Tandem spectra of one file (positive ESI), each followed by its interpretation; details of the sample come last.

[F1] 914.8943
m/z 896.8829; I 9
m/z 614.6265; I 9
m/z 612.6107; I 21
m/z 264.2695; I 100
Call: Best ion formula, uncertain: C60H116NO4+. It comes off at 17.3 min. CE 25.

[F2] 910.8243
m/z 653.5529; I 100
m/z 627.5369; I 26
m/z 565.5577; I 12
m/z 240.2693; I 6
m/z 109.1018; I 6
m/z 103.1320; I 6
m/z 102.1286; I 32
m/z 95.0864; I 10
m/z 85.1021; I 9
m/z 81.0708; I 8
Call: Composition C59H108NO5+; not identified further. It comes off at 17.3 min. CE 25.

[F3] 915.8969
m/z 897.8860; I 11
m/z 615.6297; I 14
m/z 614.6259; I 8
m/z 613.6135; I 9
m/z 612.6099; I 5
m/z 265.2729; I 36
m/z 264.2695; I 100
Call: Best ion formula, uncertain: C60H116NO4+. The selected precursor is its M+1 isotope peak. It comes off at 17.3 min. CE 25.

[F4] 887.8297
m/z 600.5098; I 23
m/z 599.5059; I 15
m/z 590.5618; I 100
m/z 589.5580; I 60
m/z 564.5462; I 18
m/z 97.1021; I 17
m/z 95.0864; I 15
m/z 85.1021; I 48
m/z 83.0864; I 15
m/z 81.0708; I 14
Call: Composition C57H108NO5+; not identified further. The selected precursor is its M+1 isotope peak. It comes off at 17.3 min. CE 25.

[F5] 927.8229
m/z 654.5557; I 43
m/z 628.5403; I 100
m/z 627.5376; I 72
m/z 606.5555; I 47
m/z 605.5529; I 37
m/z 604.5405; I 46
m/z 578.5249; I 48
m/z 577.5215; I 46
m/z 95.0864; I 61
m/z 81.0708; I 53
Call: Composition C59H108NO6+; not identified further. Likely class: Glycerolipids. The selected precursor is its M+1 isotope peak. It comes off at 17.3 min. CE 25.

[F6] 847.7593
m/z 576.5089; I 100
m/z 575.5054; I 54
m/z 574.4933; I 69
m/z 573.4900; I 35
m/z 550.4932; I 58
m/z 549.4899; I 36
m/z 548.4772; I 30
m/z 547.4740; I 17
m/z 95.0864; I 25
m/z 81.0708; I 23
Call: Composition C53H100NO6+; not identified further. The selected precursor is its M+1 isotope peak. It comes off at 17.3 min. CE 25.

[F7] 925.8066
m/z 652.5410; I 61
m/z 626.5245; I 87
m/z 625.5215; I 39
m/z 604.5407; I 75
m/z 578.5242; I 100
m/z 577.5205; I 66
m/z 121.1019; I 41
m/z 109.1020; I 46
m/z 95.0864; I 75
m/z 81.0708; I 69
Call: Composition C59H106NO6+; not identified further. Likely class: Glycerolipids. The selected precursor is its M+1 isotope peak. It comes off at 17.3 min. CE 25.

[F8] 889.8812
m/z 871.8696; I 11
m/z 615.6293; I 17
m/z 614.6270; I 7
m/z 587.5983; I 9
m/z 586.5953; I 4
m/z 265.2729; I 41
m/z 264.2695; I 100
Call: Composition C58H114NO4+; not identified further. The selected precursor is its M+1 isotope peak. It comes off at 17.3 min. CE 25.

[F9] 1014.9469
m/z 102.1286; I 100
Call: Composition C65H124NO6+; not identified further. Likely class: Glycerolipids. It comes off at 17.3 min. CE 25.

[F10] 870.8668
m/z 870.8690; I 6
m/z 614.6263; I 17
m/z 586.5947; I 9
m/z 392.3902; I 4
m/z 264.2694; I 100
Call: Composition C58H112NO3+; not identified further. It comes off at 17.3 min. CE 25.

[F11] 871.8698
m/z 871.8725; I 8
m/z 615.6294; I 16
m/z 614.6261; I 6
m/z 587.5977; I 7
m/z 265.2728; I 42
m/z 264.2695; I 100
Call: Composition C58H112NO3+; not identified further. The selected precursor is its M+1 isotope peak. It comes off at 17.3 min. CE 25.

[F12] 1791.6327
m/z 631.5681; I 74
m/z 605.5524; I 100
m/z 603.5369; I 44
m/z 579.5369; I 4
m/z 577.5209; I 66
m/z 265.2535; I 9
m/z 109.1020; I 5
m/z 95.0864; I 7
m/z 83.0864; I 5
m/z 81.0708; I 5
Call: Composition C114H216NO12+; not identified further. Another ion of the same compound would help confirm this. Much of the strong signal is not assigned to this ion. It comes off at 17.3 min. CE 25.

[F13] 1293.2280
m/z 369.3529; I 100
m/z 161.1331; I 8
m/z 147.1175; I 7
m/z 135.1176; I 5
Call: Fragments with one fitting formula: 161.1331 C12H17+, 147.1175 C11H15+, 135.1176 C10H15+. It comes off at 17.3 min. CE 25.

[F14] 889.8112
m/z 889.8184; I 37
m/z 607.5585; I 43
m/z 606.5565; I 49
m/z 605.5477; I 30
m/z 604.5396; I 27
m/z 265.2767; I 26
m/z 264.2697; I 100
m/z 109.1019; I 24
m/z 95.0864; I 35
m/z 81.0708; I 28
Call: Fragments with one fitting formula: 109.1019 C8H13+, 95.0864 C7H11+, 81.0708 C6H9+. It comes off at 17.3 min. CE 25.

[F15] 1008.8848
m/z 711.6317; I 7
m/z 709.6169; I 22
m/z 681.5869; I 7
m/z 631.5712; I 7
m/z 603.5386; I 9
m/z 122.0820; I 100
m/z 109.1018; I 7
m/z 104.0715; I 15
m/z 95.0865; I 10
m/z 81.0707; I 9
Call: Fragments with one fitting formula: 122.0820 C4H12NO3+, 109.1018 C8H13+, 104.0715 C4H10NO2+, 95.0865 C7H11+, 81.0707 C6H9+. It comes off at 17.4 min. CE 25.

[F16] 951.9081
m/z 89.1162; I 21
m/z 88.1130; I 100; assignment C5H14N+
Call: Best ion formula, uncertain: C59H119N2O6+. Another ion of the same compound would help confirm this. It comes off at 17.4 min. CE 25.

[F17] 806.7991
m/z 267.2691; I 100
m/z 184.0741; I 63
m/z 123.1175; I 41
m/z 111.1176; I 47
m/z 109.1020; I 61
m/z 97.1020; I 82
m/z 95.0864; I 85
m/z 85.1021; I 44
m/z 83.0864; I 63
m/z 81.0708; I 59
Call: Fragments with one fitting formula: 123.1175 C9H15+, 111.1176 C8H15+, 109.1020 C8H13+, 97.1020 C7H13+, 95.0864 C7H11+, 85.1021 C6H13+, 83.0864 C6H11+, 81.0708 C6H9+. It comes off at 17.4 min. CE 25.

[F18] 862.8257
m/z 603.5383; I 21
m/z 589.5584; I 92; assignment C39H73O3+
m/z 577.5219; I 25; assignment C37H69O4+
m/z 575.5056; I 30
m/z 565.5575; I 100
m/z 563.5429; I 82; assignment C37H71O3+
m/z 561.5270; I 13; assignment C37H69O3+
m/z 97.1021; I 20; assignment C7H13+
m/z 85.1021; I 51; assignment C6H13+
m/z 83.0864; I 17; assignment C6H11+
Call: Composition C55H108NO5+; not identified further. It comes off at 17.5 min. CE 25.

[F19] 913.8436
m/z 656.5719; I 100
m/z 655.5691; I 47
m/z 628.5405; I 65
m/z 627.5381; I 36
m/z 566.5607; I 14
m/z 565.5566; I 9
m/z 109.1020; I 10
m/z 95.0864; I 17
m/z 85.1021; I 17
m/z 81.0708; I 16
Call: Best ion formula, uncertain: C59H110NO5+. The selected precursor is its M+1 isotope peak. It comes off at 17.5 min. CE 25.

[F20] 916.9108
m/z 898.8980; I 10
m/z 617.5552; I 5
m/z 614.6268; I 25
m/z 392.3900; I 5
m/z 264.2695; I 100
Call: Best ion formula, uncertain: C60H118NO4+. A better scan would help confirm this. It comes off at 17.5 min. CE 25.

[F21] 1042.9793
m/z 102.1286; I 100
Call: Composition C67H128NO6+; not identified further. It comes off at 17.6 min. CE 25.

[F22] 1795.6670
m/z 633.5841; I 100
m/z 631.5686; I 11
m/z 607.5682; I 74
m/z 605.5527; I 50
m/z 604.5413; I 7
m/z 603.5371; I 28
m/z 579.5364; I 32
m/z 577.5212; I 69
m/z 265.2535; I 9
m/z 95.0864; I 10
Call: Best ion formula, uncertain: C114H220NO12+. Another ion of the same compound would help confirm this. Much of the strong signal is not assigned to this ion. It comes off at 17.6 min. CE 25.

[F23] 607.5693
m/z 607.5681; I 100; assignment C39H75O4+ precursor
m/z 267.2693; I 5; assignment C18H35O+
m/z 123.1176; I 6; assignment C9H15+
m/z 111.1177; I 5; assignment C8H15+
m/z 109.1020; I 10; assignment C8H13+
m/z 97.1021; I 9; assignment C7H13+
m/z 95.0864; I 15; assignment C7H11+
m/z 85.1021; I 11; assignment C6H13+
m/z 83.0865; I 7; assignment C6H11+
m/z 81.0708; I 10; assignment C6H9+
Call: Best ion formula, uncertain: C39H75O4+. It comes off at 17.6 min. CE 25.

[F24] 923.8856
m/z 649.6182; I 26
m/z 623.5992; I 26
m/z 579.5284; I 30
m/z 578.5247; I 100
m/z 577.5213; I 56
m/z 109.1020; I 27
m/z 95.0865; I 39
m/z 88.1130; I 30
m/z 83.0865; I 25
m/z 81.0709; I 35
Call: Best ion formula, uncertain: C58H116NO6+. Likely class: Glycerolipids. The selected precursor is its M+1 isotope peak. It comes off at 17.6 min. CE 25.

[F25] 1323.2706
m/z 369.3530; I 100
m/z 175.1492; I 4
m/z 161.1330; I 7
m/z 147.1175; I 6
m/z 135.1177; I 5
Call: Fragments with one fitting formula: 147.1175 C11H15+, 135.1177 C10H15+. It comes off at 17.7 min. CE 25.

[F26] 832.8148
m/z 561.5630; I 100; assignment C38H73O2+
m/z 559.5468; I 64
m/z 535.5470; I 76
m/z 533.5317; I 44; assignment C36H69O2+
m/z 111.1177; I 27; assignment C8H15+
m/z 97.1021; I 53; assignment C7H13+
m/z 95.0864; I 18; assignment C7H11+
m/z 85.1021; I 17; assignment C6H13+
m/z 83.0865; I 44; assignment C6H11+
m/z 81.0708; I 15; assignment C6H9+
Call: C54H106NO4+; most likely C54H102O4 as [M+NH4]+. No structure assigned. It comes off at 17.7 min. CE 25.

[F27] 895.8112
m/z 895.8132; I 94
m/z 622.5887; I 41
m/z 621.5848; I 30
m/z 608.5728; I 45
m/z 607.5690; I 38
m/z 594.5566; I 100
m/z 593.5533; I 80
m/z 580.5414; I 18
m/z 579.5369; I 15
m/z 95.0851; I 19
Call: Best ion formula, uncertain: C57H108NaO5+. Another ion of the same compound would help confirm this. The spectrum may be mixed. It comes off at 17.7 min. CE 25.

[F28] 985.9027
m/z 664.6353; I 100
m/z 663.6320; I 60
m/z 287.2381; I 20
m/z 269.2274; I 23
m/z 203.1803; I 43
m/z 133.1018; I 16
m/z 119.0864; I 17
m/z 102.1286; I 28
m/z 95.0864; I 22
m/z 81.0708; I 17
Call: Composition C63H118NO6+; not identified further. Likely class: Glycerolipids. The selected precursor is its M+1 isotope peak. It comes off at 17.7 min. CE 25.

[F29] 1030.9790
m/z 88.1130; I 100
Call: Best ion formula, uncertain: C66H128NO6+. It comes off at 17.8 min. CE 25.

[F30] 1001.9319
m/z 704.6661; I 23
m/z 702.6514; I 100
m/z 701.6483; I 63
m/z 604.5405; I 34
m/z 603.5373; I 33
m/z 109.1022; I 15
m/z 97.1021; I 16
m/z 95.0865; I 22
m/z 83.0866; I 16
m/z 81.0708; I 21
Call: Composition C64H122NO6+; not identified further. The selected precursor is its M+1 isotope peak. It comes off at 17.8 min. CE 25.

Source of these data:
Instrument: Thermo Q Exactive Plus Orbitrap
Method: positive mode, reversed phase C18
Run type: pooled QC
Sample: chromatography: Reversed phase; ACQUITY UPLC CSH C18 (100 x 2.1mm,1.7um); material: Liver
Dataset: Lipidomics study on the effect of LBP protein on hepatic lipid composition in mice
